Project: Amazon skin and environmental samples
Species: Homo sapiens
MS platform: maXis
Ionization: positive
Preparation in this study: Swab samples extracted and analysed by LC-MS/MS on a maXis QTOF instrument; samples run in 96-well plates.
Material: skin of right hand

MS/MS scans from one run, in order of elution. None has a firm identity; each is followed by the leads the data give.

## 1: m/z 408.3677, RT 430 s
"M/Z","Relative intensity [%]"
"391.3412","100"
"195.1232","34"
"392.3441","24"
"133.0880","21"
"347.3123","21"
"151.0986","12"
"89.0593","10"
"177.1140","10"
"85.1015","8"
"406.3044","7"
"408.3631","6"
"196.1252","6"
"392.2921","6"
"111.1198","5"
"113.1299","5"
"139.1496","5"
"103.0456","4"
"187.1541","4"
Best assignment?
Tentatively 2-[2-[2-(2-tetradecoxyethoxy)ethoxy]ethoxy]ethanol, CCCCCCCCCCCCCCOCCOCCOCCOCCO or a related isomer (C22H46O5, [M+NH4]+). Likely class: Organooxygen compounds. Estimated probability 0.58.
Structure candidates for C22H46O5 [M+NH4]+, most likely first: 2-[2-[2-(2-tetradecoxyethoxy)ethoxy]ethoxy]ethanol, CCCCCCCCCCCCCCOCCOCCOCCOCCO 58%; something else 42%
Peak assignments: 391.3412 C22H47O5+ loss of NH3; 195.1232 C8H19O5+; 85.1015 C6H13+

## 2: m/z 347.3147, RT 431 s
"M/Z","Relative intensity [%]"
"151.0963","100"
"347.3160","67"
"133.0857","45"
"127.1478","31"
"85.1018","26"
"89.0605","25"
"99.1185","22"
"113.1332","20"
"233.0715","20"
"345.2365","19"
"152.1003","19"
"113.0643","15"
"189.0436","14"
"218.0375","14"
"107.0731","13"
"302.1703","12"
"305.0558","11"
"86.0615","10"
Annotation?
C20H43O4+; most likely C20H42O4 as [M+H]+. No structure assigned. Estimated probability 0.84.
Structure candidates for C20H42O4 [M+H]+, most likely first: 2-[2-(2-tetradecoxyethoxy)ethoxy]ethanol, CCCCCCCCCCCCCCOCCOCCOCCO 38%; 1-[2-[2-(2-hexoxyethoxy)ethoxy]ethoxy]octane, CCCCCCCCOCCOCCOCCOCCCCCC 3%; 2-[2-(2-tetradecan-5-yloxyethoxy)ethoxy]ethanol, CCCCCCCCCC(CCCC)OCCOCCOCCO 3%; something else 56%
Peak assignments: 347.3160 C20H43O4+ precursor; 151.0963 C6H15O4+ loss of C14H28; 127.1478 C9H19+; 113.1332 C8H17+; 85.1018 C6H13+

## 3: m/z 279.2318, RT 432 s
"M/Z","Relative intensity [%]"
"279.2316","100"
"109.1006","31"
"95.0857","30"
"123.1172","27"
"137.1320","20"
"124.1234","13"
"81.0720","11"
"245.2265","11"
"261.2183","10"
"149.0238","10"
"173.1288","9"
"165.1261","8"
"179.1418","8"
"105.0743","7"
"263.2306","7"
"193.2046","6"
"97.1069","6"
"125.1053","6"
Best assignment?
The ion is C18H31O2+.

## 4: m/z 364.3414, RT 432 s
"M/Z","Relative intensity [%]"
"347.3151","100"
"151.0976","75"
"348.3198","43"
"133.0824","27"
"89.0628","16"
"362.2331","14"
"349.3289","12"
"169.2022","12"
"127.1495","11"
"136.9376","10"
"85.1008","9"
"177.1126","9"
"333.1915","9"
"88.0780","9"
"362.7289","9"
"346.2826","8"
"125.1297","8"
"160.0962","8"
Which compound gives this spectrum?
Ion formula probably C20H46NO4+.

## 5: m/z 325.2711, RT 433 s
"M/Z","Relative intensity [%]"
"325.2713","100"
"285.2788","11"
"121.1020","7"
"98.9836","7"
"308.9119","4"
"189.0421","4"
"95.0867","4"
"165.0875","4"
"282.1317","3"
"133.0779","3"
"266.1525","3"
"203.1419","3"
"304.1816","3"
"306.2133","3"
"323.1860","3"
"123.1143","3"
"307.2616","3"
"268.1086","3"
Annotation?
Ion formula probably C18H38NaO3+. This ion alone may not settle the call.

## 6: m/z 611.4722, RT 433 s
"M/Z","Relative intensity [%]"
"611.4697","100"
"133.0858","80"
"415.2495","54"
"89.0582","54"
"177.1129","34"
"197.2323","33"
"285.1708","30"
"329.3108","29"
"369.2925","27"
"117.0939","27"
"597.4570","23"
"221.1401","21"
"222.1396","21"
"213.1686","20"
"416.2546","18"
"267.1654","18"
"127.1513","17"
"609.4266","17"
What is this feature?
C32H67O10+; most likely C32H66O10 as [M+H]+. No structure assigned. Some main peaks are unassigned, so the spectrum may be mixed.

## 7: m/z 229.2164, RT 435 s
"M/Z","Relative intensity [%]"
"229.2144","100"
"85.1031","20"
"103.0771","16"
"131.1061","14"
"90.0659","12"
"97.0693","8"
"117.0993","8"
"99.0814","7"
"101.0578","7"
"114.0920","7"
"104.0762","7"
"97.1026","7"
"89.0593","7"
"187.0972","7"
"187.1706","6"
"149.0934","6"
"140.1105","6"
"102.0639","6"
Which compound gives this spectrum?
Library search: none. No confident formula. Fragments with one fitting formula: 99.0814 C6H11O+, 89.0593 C4H9O2+.

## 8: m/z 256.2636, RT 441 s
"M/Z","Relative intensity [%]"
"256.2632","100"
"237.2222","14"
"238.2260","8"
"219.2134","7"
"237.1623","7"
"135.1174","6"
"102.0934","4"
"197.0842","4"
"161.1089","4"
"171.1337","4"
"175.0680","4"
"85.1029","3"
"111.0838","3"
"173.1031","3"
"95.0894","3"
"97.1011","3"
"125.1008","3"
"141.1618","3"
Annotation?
Ion formula probably C16H34NO+.
